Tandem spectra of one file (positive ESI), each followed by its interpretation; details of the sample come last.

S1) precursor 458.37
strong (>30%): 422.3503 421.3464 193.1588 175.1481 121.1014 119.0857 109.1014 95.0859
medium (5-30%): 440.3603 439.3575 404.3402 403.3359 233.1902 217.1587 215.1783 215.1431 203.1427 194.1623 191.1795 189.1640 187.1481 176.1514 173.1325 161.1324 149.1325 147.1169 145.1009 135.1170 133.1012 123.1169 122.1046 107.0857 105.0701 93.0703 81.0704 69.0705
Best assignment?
Ion C30H49O3+, likely [M+H]+ of C30H48O3; structure open. The selected precursor is its M+1 isotope peak. RT 449 s.

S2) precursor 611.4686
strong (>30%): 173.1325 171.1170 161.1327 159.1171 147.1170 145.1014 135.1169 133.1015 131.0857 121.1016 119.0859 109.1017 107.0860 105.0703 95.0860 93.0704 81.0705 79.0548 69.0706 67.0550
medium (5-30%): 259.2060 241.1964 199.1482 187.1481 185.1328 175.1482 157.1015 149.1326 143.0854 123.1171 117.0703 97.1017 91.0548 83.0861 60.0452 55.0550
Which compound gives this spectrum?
Low-mass fragments fit 173.1325 C13H17+, 171.1170 C13H15+, 161.1327 C12H17+, 157.1015 C12H13+, 149.1326 C11H17+, 143.0854 C11H11+, 131.0857 C10H11+, 123.1171 C9H15+, 119.0859 C9H11+, 117.0703 C9H9+, 109.1017 C8H13+, 107.0860 C8H11+, 105.0703 C8H9+, 97.1017 C7H13+, 95.0860 C7H11+, 93.0704 C7H9+, 91.0548 C7H7+, 83.0861 C6H11+, 81.0705 C6H9+, 79.0548 C6H7+. Often a marker: 91.0548 (benzyl or tropylium); isomers are possible. RT 450 s.

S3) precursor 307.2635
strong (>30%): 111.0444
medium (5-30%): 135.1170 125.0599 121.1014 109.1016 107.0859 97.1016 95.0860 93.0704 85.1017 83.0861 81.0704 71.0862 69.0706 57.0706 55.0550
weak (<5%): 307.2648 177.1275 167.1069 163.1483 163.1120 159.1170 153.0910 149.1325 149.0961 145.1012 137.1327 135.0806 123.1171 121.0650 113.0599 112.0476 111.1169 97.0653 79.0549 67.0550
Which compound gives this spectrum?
Low-mass fragments fit 125.0599 C7H9O2+, 111.0444 C6H7O2+, 109.1016 C8H13+, 107.0859 C8H11+, 97.1016 C7H13+, 95.0860 C7H11+, 93.0704 C7H9+, 85.1017 C6H13+, 83.0861 C6H11+, 81.0704 C6H9+. RT 450 s.

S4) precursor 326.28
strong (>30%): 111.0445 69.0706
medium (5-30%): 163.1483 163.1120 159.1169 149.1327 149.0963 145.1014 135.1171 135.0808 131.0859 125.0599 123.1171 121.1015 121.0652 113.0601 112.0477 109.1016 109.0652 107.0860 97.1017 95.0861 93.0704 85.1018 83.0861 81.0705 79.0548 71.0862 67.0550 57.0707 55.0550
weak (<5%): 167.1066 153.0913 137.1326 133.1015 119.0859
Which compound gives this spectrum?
Low-mass fragments fit 163.1483 C12H19+, 149.1327 C11H17+, 125.0599 C7H9O2+, 123.1171 C9H15+, 121.0652 C8H9O+, 113.0601 C6H9O2+, 111.0445 C6H7O2+, 109.1016 C8H13+, 109.0652 C7H9O+, 107.0860 C8H11+, 97.1017 C7H13+, 95.0861 C7H11+, 93.0704 C7H9+, 85.1018 C6H13+, 83.0861 C6H11+, 81.0705 C6H9+, 79.0548 C6H7+. RT 450 s.

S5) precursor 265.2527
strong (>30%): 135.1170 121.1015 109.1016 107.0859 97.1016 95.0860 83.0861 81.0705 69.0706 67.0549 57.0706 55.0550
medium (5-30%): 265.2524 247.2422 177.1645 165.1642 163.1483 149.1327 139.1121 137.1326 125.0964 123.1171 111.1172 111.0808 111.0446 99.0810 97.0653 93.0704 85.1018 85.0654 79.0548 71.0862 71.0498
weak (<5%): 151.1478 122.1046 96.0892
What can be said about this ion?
Low-mass fragments fit 165.1642 C12H21+, 163.1483 C12H19+, 149.1327 C11H17+, 139.1121 C9H15O+, 137.1326 C10H17+, 125.0964 C8H13O+, 123.1171 C9H15+, 111.1172 C8H15+, 111.0808 C7H11O+, 109.1016 C8H13+, 107.0859 C8H11+, 99.0810 C6H11O+, 97.1016 C7H13+, 97.0653 C6H9O+, 95.0860 C7H11+, 93.0704 C7H9+, 85.1018 C6H13+, 85.0654 C5H9O+, 83.0861 C6H11+, 81.0705 C6H9+, 79.0548 C6H7+, 71.0498 C4H7O+. RT 451 s.

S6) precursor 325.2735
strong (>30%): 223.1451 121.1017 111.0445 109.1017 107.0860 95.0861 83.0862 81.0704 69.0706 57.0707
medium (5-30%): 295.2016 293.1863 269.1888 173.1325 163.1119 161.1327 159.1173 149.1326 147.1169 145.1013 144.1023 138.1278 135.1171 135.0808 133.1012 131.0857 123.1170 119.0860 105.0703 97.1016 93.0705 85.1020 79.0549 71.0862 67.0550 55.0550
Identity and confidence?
Low-mass fragments fit 149.1326 C11H17+, 123.1170 C9H15+, 119.0860 C9H11+, 111.0445 C6H7O2+, 109.1017 C8H13+, 107.0860 C8H11+, 105.0703 C8H9+, 97.1016 C7H13+, 95.0861 C7H11+, 93.0705 C7H9+, 81.0704 C6H9+. RT 454 s.

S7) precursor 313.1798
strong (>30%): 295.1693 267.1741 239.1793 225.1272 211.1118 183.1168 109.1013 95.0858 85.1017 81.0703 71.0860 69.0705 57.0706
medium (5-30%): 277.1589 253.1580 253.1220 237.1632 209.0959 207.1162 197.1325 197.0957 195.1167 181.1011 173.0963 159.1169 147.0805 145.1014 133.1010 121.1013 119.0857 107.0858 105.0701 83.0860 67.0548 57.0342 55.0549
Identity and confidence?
Low-mass fragments fit 119.0857 C9H11+, 109.1013 C8H13+, 107.0858 C8H11+, 105.0701 C8H9+, 95.0858 C7H11+, 85.1017 C6H13+, 83.0860 C6H11+, 81.0703 C6H9+, 71.0860 C5H11+, 69.0705 C5H9+, 67.0548 C5H7+. RT 455 s.

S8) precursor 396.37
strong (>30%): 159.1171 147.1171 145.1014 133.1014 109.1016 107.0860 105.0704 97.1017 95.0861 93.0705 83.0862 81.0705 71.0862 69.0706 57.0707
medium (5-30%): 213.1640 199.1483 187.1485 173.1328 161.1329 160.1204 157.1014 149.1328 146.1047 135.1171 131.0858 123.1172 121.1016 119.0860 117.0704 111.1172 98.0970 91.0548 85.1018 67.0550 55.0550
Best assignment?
Best ion formula, uncertain: C29H47+. The selected precursor is its M+1 isotope peak. RT 455 s.

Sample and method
Sample origin: Euphorbiaceae
Instrument: Q-Exactive Plus
Preparation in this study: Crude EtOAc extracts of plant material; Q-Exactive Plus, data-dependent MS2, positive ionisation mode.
Run details: method: Q-Exactive Plus, ddMS2, positive mode; extract: ethyl acetate; material: plant crude extract; setting: New Caledonia
Dataset: New Caledonian Euphorbiaceae part1
Tags: euphorbiaceae, new-caledonia
